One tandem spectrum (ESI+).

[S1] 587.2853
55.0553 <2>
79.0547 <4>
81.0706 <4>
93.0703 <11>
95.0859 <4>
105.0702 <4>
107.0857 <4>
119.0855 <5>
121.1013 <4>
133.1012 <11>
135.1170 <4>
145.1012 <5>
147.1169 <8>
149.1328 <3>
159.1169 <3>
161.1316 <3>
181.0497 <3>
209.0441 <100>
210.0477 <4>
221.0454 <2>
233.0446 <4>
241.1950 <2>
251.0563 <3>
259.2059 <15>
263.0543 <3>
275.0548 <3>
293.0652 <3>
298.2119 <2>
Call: Small ions: 147.1169 C11H15+, 93.0703 C7H9+. Retention 5.1 min.

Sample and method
Organism or sample type: Euphorbiaceae
MS platform: Q-Exactive Plus
Preparation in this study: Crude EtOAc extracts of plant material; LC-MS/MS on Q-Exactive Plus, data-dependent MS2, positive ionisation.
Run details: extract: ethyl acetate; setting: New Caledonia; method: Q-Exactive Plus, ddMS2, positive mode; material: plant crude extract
Dataset: New Caledonian Euphorbiaceae part2
